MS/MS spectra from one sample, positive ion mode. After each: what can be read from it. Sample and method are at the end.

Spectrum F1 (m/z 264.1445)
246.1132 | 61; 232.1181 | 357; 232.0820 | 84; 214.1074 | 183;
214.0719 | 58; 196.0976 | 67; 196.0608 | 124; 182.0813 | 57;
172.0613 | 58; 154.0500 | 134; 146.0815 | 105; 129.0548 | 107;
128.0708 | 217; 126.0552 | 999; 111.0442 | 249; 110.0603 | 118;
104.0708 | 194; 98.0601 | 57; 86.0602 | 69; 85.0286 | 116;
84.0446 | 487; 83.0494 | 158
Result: Small ions: 128.0708 C6H10NO2+, 104.0708 C4H10NO2+, 85.0286 C4H5O2+, 84.0446 C4H6NO+, 83.0494 C5H7O+. Eluted at 1.3 min.

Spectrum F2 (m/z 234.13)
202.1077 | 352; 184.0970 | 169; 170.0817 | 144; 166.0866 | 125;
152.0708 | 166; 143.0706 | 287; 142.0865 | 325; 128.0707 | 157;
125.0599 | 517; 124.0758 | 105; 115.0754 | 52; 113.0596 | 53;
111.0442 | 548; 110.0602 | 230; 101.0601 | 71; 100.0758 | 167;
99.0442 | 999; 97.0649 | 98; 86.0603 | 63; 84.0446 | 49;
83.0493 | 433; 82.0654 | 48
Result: No annotation. Eluted at 1.4 min.

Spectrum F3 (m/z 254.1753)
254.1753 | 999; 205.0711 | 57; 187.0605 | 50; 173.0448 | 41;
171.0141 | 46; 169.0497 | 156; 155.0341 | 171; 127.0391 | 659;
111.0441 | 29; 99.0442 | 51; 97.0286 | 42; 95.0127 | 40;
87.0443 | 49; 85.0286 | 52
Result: Small ions: 127.0391 C6H7O3+, 99.0442 C5H7O2+, 97.0286 C5H5O2+, 87.0443 C4H7O2+, 85.0286 C4H5O2+. Eluted at 1.6 min.

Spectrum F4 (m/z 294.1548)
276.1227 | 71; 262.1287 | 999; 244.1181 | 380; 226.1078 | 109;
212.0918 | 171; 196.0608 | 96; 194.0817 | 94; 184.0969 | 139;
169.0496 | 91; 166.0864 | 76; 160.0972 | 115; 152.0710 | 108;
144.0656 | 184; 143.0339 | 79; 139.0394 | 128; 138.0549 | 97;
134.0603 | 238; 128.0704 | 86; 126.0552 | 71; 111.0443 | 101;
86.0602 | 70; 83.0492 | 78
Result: Small ions: 160.0972 C7H14NO3+, 144.0656 C6H10NO3+, 128.0704 C6H10NO2+, 86.0602 C4H8NO+, 83.0492 C5H7O+. Eluted at 1.2 min.

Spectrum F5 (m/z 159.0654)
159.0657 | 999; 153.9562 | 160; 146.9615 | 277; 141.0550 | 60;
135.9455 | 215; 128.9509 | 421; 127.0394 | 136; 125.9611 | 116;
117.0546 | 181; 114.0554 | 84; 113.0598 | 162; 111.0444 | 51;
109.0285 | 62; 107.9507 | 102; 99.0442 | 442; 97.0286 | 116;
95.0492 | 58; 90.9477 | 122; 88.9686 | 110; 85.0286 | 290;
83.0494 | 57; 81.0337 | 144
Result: Small ions: 117.0546 C5H9O3+, 113.0598 C6H9O2+, 99.0442 C5H7O2+, 85.0286 C4H5O2+, 81.0337 C5H5O+. Eluted at 1.5 min.

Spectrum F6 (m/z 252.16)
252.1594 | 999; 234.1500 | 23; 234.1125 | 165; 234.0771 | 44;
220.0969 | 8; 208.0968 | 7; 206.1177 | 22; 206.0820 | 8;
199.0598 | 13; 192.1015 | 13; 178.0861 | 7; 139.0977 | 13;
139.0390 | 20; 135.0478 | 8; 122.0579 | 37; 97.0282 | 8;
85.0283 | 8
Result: Small ions: 139.0390 C7H7O3+. Eluted at 1.6 min.

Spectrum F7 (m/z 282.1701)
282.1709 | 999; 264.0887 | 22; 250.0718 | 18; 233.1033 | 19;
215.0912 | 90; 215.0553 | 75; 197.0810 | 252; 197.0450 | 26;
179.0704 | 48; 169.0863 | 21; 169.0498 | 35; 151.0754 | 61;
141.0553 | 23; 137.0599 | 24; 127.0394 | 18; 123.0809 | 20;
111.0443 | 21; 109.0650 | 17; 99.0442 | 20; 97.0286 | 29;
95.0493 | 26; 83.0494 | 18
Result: Small ions: 169.0498 C8H9O4+, 141.0553 C7H9O3+, 137.0599 C8H9O2+, 97.0286 C5H5O2+, 95.0493 C6H7O+. Eluted at 1.5 min.

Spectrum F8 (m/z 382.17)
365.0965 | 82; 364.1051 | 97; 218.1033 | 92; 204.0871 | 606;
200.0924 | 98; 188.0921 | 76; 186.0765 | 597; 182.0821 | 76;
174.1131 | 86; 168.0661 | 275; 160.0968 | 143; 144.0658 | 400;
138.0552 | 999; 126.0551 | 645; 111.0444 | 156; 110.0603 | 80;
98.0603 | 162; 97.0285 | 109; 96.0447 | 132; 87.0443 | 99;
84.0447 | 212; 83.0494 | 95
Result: Small ions: 168.0661 C8H10NO3+, 144.0658 C6H10NO3+, 138.0552 C7H8NO2+, 126.0551 C6H8NO2+, 84.0447 C4H6NO+. Eluted at 1.3 min.

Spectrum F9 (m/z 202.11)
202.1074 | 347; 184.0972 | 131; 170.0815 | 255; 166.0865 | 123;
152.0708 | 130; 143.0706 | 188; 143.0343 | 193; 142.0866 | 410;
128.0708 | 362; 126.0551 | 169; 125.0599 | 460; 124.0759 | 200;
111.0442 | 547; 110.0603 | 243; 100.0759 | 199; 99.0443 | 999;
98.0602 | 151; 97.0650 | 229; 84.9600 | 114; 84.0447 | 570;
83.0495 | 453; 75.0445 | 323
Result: No confident match or formula. Eluted at 1.4 min.

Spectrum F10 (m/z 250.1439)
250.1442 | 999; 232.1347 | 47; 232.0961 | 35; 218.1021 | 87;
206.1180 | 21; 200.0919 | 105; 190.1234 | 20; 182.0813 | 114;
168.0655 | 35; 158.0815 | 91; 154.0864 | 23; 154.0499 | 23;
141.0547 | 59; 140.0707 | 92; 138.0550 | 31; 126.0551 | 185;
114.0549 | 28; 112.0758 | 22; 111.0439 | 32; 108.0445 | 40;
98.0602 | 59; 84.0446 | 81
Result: Small ions: 158.0815 C7H12NO3+, 140.0707 C7H10NO2+, 126.0551 C6H8NO2+, 98.0602 C5H8NO+, 84.0446 C4H6NO+. Eluted at 1.6 min.

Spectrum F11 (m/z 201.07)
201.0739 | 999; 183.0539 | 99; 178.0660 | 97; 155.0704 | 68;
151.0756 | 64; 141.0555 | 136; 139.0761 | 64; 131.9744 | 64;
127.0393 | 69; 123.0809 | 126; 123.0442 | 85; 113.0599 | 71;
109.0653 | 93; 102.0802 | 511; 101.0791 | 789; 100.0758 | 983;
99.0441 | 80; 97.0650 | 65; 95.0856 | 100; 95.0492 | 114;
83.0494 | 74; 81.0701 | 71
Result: Small ions: 123.0809 C8H11O+, 109.0653 C7H9O+, 100.0758 C5H10NO+, 95.0856 C7H11+, 95.0492 C6H7O+. Eluted at 1.4 min.

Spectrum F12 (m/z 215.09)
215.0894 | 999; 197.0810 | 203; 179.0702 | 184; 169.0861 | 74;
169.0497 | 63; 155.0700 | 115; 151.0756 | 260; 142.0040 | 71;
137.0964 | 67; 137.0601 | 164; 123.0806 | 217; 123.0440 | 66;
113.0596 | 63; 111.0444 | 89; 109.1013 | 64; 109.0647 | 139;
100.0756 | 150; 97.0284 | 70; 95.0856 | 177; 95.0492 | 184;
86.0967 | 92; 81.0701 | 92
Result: Small ions: 151.0756 C9H11O2+, 137.0601 C8H9O2+, 123.0806 C8H11O+, 95.0856 C7H11+, 95.0492 C6H7O+. Eluted at 1.5 min.

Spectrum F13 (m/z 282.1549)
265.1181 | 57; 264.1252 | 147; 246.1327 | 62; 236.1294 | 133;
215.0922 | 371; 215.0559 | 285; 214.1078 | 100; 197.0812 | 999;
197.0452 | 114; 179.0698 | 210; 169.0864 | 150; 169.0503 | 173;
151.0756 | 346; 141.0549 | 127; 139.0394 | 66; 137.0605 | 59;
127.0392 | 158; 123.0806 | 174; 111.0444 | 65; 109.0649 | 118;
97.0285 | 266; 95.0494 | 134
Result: Not annotated. Eluted at 1.4 min.

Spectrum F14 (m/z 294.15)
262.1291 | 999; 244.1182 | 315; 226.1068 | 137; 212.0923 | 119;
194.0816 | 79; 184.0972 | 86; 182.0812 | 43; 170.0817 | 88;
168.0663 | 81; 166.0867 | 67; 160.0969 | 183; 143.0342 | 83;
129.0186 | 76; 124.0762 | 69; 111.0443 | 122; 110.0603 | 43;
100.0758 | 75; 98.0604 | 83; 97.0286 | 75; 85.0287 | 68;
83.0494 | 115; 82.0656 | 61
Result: Small ions: 160.0969 C7H14NO3+, 111.0443 C6H7O2+, 100.0758 C5H10NO+, 98.0604 C5H8NO+, 83.0494 C5H7O+. Eluted at 1.4 min.

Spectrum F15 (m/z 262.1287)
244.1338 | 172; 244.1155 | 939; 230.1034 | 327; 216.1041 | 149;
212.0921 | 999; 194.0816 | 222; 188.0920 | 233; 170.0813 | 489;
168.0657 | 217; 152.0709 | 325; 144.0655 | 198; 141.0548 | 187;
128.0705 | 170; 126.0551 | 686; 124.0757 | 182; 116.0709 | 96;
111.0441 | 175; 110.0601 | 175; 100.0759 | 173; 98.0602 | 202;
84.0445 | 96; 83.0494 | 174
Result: Small ions: 170.0813 C8H12NO3+, 144.0655 C6H10NO3+, 141.0548 C7H9O3+, 126.0551 C6H8NO2+, 98.0602 C5H8NO+. Eluted at 1.5 min.

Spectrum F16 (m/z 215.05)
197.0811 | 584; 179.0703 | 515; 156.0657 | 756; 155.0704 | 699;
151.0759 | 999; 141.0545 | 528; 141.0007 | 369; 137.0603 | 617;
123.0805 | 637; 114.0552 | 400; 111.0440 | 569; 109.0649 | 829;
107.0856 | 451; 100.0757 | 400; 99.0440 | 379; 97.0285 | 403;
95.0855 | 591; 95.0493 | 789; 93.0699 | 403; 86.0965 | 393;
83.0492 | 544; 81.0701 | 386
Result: Small ions: 156.0657 C7H10NO3+, 155.0704 C8H11O3+, 123.0805 C8H11O+, 109.0649 C7H9O+, 95.0493 C6H7O+. Eluted at 1.4 min.

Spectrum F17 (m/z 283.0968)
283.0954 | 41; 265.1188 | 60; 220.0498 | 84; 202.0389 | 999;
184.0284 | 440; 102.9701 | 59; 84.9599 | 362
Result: Probably not a sample metabolite as such: calcium adduct ion, CaC11H19N2O4+. (p = 0.77). Eluted at 1.5 min.

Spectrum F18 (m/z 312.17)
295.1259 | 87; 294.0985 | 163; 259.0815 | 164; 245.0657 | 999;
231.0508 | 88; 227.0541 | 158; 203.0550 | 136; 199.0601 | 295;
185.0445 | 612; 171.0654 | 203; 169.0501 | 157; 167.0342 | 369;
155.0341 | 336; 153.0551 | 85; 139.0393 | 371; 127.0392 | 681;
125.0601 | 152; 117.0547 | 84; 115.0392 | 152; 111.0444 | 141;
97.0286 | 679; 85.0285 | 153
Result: Small ions: 125.0601 C7H9O2+, 117.0547 C5H9O3+, 111.0444 C6H7O2+, 97.0286 C5H5O2+, 85.0285 C4H5O2+. Eluted at 1.3 min.

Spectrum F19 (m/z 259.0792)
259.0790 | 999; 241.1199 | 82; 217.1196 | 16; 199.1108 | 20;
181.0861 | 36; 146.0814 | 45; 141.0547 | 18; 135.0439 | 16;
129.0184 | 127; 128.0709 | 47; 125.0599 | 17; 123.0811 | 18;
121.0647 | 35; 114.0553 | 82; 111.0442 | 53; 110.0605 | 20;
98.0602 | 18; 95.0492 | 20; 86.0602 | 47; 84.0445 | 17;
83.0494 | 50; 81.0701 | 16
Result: Small ions: 128.0709 C6H10NO2+, 121.0647 C8H9O+, 114.0553 C5H8NO2+, 86.0602 C4H8NO+, 83.0494 C5H7O+. Eluted at 1.2 min.

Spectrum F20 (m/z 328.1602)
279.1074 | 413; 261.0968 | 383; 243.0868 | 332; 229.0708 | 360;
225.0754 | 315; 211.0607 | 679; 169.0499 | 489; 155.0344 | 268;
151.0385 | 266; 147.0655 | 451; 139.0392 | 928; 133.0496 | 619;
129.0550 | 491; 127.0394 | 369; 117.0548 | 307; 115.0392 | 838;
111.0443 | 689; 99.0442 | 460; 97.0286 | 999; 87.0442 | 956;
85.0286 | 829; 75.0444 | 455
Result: Small ions: 115.0392 C5H7O3+, 111.0443 C6H7O2+, 97.0286 C5H5O2+, 87.0442 C4H7O2+, 85.0286 C4H5O2+. Eluted at 1.3 min.

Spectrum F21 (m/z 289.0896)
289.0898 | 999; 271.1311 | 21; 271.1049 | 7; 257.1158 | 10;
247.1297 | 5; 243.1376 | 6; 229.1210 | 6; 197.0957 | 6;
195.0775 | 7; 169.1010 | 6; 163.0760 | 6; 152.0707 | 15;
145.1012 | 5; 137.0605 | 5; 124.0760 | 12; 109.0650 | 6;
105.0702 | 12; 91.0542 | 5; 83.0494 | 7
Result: Small ions: 152.0707 C8H10NO2+, 124.0760 C7H10NO+, 109.0650 C7H9O+, 105.0702 C8H9+, 83.0494 C5H7O+. Eluted at 1.3 min.

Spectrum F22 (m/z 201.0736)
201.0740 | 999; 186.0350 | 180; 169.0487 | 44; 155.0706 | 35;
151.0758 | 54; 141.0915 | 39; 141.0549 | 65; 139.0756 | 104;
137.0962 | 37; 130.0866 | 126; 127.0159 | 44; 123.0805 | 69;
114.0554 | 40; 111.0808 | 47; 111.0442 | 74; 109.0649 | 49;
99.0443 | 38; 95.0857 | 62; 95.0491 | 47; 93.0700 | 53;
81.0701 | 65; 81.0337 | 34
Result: No annotation. Eluted at 1.2 min.

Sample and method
Source given for the study: environmental samples
MS platform: Q Exactive
Preparation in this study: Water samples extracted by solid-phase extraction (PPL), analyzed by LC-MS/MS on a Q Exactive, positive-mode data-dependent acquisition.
Setting: coral reef, Moorea
Material: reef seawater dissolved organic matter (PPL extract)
Extract: solid-phase extraction (PPL)
Title: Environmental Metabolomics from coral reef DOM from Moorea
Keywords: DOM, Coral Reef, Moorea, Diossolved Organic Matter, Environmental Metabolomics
